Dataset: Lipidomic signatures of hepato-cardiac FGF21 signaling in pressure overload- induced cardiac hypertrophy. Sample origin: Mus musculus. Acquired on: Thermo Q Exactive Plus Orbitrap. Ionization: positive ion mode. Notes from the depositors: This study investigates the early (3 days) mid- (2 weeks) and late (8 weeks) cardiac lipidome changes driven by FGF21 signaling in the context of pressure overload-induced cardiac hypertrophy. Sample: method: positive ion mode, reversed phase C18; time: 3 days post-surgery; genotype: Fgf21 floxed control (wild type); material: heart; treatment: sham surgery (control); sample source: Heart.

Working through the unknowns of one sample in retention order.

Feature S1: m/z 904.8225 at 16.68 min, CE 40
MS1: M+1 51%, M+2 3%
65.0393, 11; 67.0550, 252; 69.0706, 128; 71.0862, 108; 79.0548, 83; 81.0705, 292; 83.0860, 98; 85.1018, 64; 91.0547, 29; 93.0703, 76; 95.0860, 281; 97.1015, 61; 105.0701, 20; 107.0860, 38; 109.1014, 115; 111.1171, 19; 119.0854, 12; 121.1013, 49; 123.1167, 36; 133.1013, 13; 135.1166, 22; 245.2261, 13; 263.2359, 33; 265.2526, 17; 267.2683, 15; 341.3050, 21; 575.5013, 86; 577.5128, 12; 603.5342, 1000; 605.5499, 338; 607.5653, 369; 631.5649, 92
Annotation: Best ion formula, uncertain: C57H108NO6+.

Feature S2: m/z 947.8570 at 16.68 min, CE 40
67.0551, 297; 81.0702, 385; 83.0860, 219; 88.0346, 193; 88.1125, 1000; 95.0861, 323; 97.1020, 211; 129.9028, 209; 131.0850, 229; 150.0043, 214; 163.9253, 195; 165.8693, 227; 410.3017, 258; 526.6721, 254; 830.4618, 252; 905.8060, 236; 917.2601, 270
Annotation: Small ions: 97.1020 C7H13+, 95.0861 C7H11+, 88.1125 C5H14N+, 83.0860 C6H11+, 81.0702 C6H9+, 67.0551 C5H7+. Formula: undetermined. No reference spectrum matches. The spectrum may be mixed.

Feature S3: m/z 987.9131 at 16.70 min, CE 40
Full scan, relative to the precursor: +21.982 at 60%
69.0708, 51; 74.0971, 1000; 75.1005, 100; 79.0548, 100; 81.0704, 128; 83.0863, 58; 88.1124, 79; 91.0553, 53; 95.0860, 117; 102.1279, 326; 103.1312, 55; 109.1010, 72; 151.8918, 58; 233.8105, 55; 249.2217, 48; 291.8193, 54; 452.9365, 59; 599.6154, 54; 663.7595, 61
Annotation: The ion is C63H120NO6+. Class: Glycerolipids. What was isolated is the M+1 isotope of that ion. Estimated probability 0.94.

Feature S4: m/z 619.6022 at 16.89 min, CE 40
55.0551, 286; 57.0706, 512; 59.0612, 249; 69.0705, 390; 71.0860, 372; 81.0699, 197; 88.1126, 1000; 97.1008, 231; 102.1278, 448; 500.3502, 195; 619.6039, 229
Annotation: Small ions: 102.1278 C6H16N+, 97.1008 C7H13+, 88.1126 C5H14N+, 81.0699 C6H9+, 71.0860 C5H11+, 69.0705 C5H9+, 59.0612 C2H7N2+, 57.0706 C4H9+, 55.0551 C4H7+. Formula: undetermined. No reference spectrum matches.

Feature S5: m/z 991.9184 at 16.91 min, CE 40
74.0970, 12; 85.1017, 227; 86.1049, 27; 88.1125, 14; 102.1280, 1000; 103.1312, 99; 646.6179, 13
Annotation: Small ions: 102.1280 C6H16N+, 85.1017 C6H13+. Formula: undetermined. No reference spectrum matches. The spectrum may be mixed.

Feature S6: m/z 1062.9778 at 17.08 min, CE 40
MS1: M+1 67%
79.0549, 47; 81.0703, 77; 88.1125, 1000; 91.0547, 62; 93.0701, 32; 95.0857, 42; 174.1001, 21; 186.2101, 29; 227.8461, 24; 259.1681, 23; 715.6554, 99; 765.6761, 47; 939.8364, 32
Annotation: Small ions: 91.0547 C7H7+, 88.1125 C5H14N+, 81.0703 C6H9+. Formula: undetermined. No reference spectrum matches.

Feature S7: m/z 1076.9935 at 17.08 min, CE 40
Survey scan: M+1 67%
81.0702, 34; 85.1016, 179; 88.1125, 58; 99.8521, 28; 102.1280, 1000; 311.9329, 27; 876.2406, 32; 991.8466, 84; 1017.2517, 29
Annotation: Small ions: 102.1280 C6H16N+, 88.1125 C5H14N+, 85.1016 C6H13+. Formula: undetermined. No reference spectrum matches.

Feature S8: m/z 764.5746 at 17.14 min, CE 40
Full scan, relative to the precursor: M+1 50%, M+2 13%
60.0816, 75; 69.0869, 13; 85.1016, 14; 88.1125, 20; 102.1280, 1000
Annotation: Small ions: 102.1280 C6H16N+, 60.0816 C3H10N+. Formula: undetermined. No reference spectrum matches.

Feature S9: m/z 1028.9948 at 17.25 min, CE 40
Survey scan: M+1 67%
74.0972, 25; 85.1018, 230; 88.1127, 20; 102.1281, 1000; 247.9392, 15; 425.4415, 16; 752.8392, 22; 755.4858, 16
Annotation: Small ions: 102.1281 C6H16N+, 85.1018 C6H13+. Formula: undetermined. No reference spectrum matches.

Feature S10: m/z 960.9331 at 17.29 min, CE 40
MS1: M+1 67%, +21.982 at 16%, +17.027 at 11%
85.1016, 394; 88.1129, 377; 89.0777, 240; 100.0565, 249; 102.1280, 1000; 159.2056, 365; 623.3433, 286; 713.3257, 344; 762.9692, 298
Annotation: Small ions: 102.1280 C6H16N+, 88.1129 C5H14N+, 85.1016 C6H13+. Formula: undetermined. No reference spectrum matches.

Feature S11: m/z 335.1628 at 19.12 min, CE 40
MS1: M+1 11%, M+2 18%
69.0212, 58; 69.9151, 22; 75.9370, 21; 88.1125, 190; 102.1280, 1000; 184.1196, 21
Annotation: Small ions: 102.1280 C6H16N+, 88.1125 C5H14N+. Tentative formulas, best first: C14H27N2O5S+ (79% of fragment height). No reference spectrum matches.

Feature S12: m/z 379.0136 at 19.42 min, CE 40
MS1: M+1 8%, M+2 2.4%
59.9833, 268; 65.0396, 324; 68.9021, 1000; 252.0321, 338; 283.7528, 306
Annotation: Likely inorganic or metal-containing ion. Estimated probability 0.65.
